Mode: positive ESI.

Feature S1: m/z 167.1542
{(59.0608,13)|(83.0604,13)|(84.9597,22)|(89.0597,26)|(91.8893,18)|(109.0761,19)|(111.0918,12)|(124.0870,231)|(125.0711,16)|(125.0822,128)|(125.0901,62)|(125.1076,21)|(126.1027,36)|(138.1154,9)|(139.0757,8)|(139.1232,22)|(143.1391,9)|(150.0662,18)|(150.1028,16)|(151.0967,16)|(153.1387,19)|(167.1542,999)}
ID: Best ion formula, uncertain: C10H19N2+. The call may need more than this one scan. Retention 6.9 min.

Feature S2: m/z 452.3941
{(56.0285,47)|(57.0703,73) <C4H9+>|(82.9998,51)|(87.0441,57) <C4H7O2+>|(89.0597,999)|(123.1166,61) <C9H15+>|(133.0861,637)|(142.0861,52)|(144.0108,53)|(167.1602,57)|(189.8788,52)|(197.8838,54)|(220.0118,57)|(239.1486,565) <C10H23O6+>|(334.7602,58)|(409.1689,68)}
ID: [M+NH4]+ of C24H50O6; probably CCCCCCCCCCCCCCOCCOCCOCCOCCOCCO or a near isomer. Retention 6.9 min.
Structure candidates for C24H50O6 [M+NH4]+, most likely first: CCCCCCCCCCCCCCOCCOCCOCCOCCOCCO 0.72 | none of these 0.28

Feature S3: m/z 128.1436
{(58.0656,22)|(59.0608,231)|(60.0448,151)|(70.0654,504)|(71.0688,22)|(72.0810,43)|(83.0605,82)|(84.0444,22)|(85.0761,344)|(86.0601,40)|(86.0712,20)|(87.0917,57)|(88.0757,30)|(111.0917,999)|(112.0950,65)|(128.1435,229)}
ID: Likely formula C8H17N ([M+H]+, ion C8H18N+). Some main peaks are unassigned, so the spectrum may be mixed. Retention 6.9 min.

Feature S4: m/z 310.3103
{(53.0196,53)|(75.9385,68)|(83.0855,85) <C6H11+>|(89.9762,62)|(90.9766,139)|(101.0028,64)|(189.1529,73)|(209.9147,67)|(228.2320,999) <C14H30NO+ (loss of C6H10)>|(229.2351,155)|(261.8723,79)|(272.3001,75)|(310.3100,974) <C20H40NO+ precursor>}
ID: Likely formula C20H39NO ([M+H]+, ion C20H40NO+). Retention 6.9 min.
Structure candidates for C20H39NO [M+H]+, most likely first: N-cyclohexyltetradecanamide, CCCCCCCCCCCCCC(=O)NC1CCCCC1 0.30 | none of these 0.70

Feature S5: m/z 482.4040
{(53.0337,50)|(57.0587,46)|(72.0373,57)|(74.9650,69)|(78.0899,57)|(89.0597,999)|(90.9766,66)|(126.8273,58)|(127.8974,70)|(133.0861,595)|(134.0894,66)|(151.8153,70)|(154.0090,62)|(177.1123,134)|(178.1279,66)|(282.2817,73)|(283.1746,454) <C12H27O7+>|(416.6878,77)}
ID: Likely formula C25H52O7 ([M+NH4]+, ion C25H56NO7+). Likely class: Organooxygen compounds. A better scan would help confirm this. Retention 6.9 min.
Structure candidates for C25H52O7 [M+NH4]+, most likely first: CCCCCCCCCCCCCOCCOCCOCCOCCOCCOCCO 0.22 | CCCCCCCCCCCC(C)OCCOCCOCCOCCOCCOCCO (in silico) 0.06 | none of these 0.72

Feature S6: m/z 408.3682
{(50.9306,43)|(57.0705,47) <C4H9+>|(61.9516,45)|(69.0300,55)|(89.0597,999)|(91.8669,51)|(123.9203,48)|(133.0861,349)|(141.8279,53)|(173.9554,52)|(177.1126,59)|(182.0028,62)|(195.1230,928) <C8H19O5+>|(196.1267,90)|(203.1260,48)|(222.7781,49)|(274.1175,51)|(274.9994,51)|(311.7190,60)|(364.8399,63)|(382.8256,54)|(386.4226,58)}
ID: Tentatively 2-[2-[2-(2-tetradecoxyethoxy)ethoxy]ethoxy]ethanol, CCCCCCCCCCCCCCOCCOCCOCCOCCO or a related isomer (C22H46O5, [M+NH4]+). Likely class: Organooxygen compounds. A better scan would help confirm this. Retention 6.9 min.
Structure candidates for C22H46O5 [M+NH4]+, most likely first: 2-[2-[2-(2-tetradecoxyethoxy)ethoxy]ethoxy]ethanol, CCCCCCCCCCCCCCOCCOCCOCCOCCO 0.59 | none of these 0.41

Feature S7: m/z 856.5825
{(57.0704,67) <C4H9+>|(67.0547,50) <C5H7+>|(69.0701,43) <C5H9+>|(71.0733,58)|(71.0859,57) <C5H11+>|(79.0545,52) <C6H7+>|(81.0701,54) <C6H9+>|(85.1013,44) <C6H13+>|(86.0965,668) <C5H12N+>|(91.0541,91) <C7H7+>|(95.0855,81) <C7H11+>|(109.1014,48) <C8H13+>|(113.0978,38)|(119.0859,55) <C9H11+>|(123.0810,36)|(131.0855,47) <C10H11+>|(146.9819,999) <C2H5NaO4P+>|(155.1105,39)|(184.0740,112)|(231.9305,40)|(318.9792,36)|(356.3294,37)|(463.0536,37)|(555.5135,39)|(557.0464,50)|(570.8449,40)|(775.5112,40)|(839.5623,52)}
ID: Probably PC 40:6, C48H84NO8P, as [M+Na]+. Retention 7.0 min.

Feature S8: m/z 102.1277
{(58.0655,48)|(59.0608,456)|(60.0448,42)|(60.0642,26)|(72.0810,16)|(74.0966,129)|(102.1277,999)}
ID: Ion formula C6H16N+; adduct and structure open. Retention 7.0 min.

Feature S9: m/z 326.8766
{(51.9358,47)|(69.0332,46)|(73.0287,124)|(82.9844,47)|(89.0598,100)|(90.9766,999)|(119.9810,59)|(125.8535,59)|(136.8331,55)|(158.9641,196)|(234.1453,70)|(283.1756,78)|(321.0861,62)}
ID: Reads as inorganic or metal-containing ion. Retention 7.0 min.

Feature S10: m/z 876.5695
{(50.0189,25)|(52.9240,25)|(55.9897,30)|(57.0702,46) <C4H9+>|(61.0181,30)|(67.0545,68) <C5H7+>|(71.0859,72) <C5H11+>|(75.8909,27)|(81.0700,112) <C6H9+>|(85.1013,72) <C6H13+>|(86.0965,508) <C5H12N+>|(87.0997,42)|(91.8895,38)|(95.0854,92) <C7H11+>|(97.1009,32)|(111.1453,34)|(146.9819,999) <C2H5NaO4P+>|(212.8199,40)|(309.2157,35)|(314.7651,41)|(473.1724,35)|(479.3018,47) <C27H43O7+>|(563.5328,40)|(697.0284,44)|(726.4269,38)|(747.0308,41)|(815.1121,45)|(839.8235,37)}
ID: Best ion formula, uncertain: C47H84NNaO10P+. Another ion of the same compound would help confirm this. Retention 7.0 min.

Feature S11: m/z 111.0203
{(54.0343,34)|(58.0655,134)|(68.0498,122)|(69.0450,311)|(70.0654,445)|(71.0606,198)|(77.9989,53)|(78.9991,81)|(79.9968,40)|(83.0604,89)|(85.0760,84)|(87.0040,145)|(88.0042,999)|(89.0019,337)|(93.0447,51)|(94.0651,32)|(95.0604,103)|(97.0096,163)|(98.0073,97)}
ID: Not annotated. Retention 7.0 min.

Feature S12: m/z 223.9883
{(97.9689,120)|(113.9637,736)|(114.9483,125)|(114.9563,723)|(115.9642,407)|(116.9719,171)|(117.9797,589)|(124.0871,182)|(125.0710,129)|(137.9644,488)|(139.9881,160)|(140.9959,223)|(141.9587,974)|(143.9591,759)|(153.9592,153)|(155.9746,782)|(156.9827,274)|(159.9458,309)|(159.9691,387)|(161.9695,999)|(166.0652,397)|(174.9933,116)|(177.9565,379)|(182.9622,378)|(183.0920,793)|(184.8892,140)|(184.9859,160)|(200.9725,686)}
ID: Reads as inorganic or metal-containing ion. Retention 7.1 min.

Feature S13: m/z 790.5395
{(55.0547,39)|(67.0545,143) <C5H7+>|(69.0702,126) <C5H9+>|(79.0543,80) <C6H7+>|(81.0700,134) <C6H9+>|(83.0856,93) <C6H11+>|(86.0965,152) <C5H12N+>|(87.0999,36)|(91.0541,101) <C7H7+>|(93.0699,123) <C7H9+>|(95.0856,176) <C7H11+>|(97.1011,46) <C7H13+>|(105.0698,48) <C8H9+>|(107.0854,70) <C8H11+>|(109.1012,74) <C8H13+>|(117.0701,42) <C9H9+>|(119.0857,56) <C9H11+>|(121.1013,56) <C9H13+>|(125.0000,70) <C2H6O4P+>|(133.1014,37)|(184.0736,999) <C5H15NO4P+>|(185.0771,325)|(186.0780,241)|(187.0811,49)|(353.3410,43) <C23H45O2+>|(588.8781,41)|(638.4337,37)|(729.4227,39)}
ID: Best ion formula, uncertain: C45H77NO8P+. Likely class: Glycerophospholipids. Retention 7.1 min.

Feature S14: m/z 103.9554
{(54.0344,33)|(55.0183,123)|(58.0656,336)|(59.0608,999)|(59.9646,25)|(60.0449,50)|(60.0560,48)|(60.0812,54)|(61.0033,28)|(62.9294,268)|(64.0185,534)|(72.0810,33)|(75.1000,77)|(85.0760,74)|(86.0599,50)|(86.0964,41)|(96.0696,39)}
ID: Not annotated. Retention 7.1 min.

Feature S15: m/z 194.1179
{(54.9846,35)|(58.0655,252) <C3H8N+>|(59.0495,36) <C3H7O+>|(59.0608,51)|(60.0448,143) <C2H6NO+>|(62.0762,34)|(70.0654,47) <C4H8N+>|(83.0604,47)|(89.0597,526)|(93.0698,125) <C7H9+>|(107.0856,88) <C8H11+ (loss of C3H5NO2)>|(107.1113,35)|(109.0761,51)|(110.0714,106)|(111.0917,99)|(112.0869,159)|(124.0873,40)|(126.1027,50)|(135.0441,526) <C8H7O2+ (loss of C3H9N)>|(135.1169,684) <C10H15+ (loss of CHNO2)>|(136.0871,185)|(136.1205,54)|(138.1027,50)|(149.0824,87)|(151.0978,136)|(152.1182,98)|(153.1134,93)|(194.1178,999) <C11H16NO2+ precursor>}
ID: Best ion formula, uncertain: C11H16NO2+. A better scan would help confirm this. Retention 7.2 min.
Structure candidates, most likely first: (3-carboxyphenyl)methyl-trimethylazanium, C[N+](C)(C)Cc1cccc(C(=O)O)c1 as [M]+ 0.24 | (4-carboxyphenyl)methyl-trimethylazanium, C[N+](C)(C)Cc1ccc(C(=O)O)cc1 as [M]+ 0.13 | 1,3-Benzodioxolylbutanamine, CCC(N)Cc1ccc2c(c1)OCO2 as [M+H]+ 0.05 | none of these 0.58

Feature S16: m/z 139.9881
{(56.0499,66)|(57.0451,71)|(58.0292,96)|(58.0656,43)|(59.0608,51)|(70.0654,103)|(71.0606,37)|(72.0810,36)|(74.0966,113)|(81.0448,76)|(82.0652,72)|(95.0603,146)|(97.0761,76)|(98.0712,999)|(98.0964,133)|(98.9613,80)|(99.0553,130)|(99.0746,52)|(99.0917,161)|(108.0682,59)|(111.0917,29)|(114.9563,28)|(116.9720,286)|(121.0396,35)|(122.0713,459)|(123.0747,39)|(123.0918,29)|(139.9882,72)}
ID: No confident match or formula. Retention 7.2 min.

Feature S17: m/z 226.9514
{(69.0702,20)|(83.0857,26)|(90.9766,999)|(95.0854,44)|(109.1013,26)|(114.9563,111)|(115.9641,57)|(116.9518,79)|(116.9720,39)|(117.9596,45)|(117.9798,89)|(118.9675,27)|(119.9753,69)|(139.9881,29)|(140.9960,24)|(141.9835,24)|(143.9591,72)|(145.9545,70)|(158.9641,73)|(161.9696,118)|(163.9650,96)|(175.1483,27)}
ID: Reads as inorganic or metal-containing ion. Retention 7.2 min.

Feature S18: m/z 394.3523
{(66.9816,62)|(67.9263,58)|(89.0597,713)|(90.9766,182)|(97.0647,63) <C6H9O+>|(133.0861,325)|(158.9640,91)|(173.0306,86)|(194.1381,80) <C8H20NO4+>|(195.1230,999) <C8H19O5+>|(196.1262,137)|(212.8706,75)|(254.8526,67)|(303.7281,70)|(316.1102,75)|(337.7868,77)|(373.1610,80)|(374.9394,75)|(394.3477,93)}
ID: Likely formula C21H44O5 ([M+NH4]+, ion C21H48NO5+). A better scan would help confirm this. Retention 7.2 min.
Structure candidates for C21H44O5 [M+NH4]+, most likely first: 2-[2-[2-(2-tridecoxyethoxy)ethoxy]ethoxy]ethanol, CCCCCCCCCCCCCOCCOCCOCCOCCO 0.12 | 2-[2-[2-(2-tridecan-7-yloxyethoxy)ethoxy]ethoxy]ethanol, CCCCCCC(CCCCCC)OCCOCCOCCOCCO 0.06 | CCCCCCCCCCCC(C)OCCOCCOCCOCCO (in silico) 0.04 | none of these 0.78

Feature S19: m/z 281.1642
{(53.9191,73)|(56.0526,51)|(64.8817,71)|(67.0492,62)|(76.0516,72)|(88.0919,74)|(90.9767,112)|(108.0852,63)|(136.1190,77)|(151.8088,67)|(188.1075,159) <C12H14NO+ (loss of C6H7N)>|(225.1024,486) <C14H13N2O+ (loss of C4H8)>|(238.1105,193) <C15H14N2O+•>|(239.1180,410) <C15H15N2O+ (loss of C3H6)>|(240.1217,138)|(281.1645,999) <C18H21N2O+ precursor>}
ID: Best ion formula, uncertain: C18H21N2O+. A better scan would help confirm this. Retention 7.3 min.

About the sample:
Organism or sample type: Mus sp.
Mass spectrometer: Q Exactive
Material: small intestine lumen contents
Project: Mice GI lumen contents
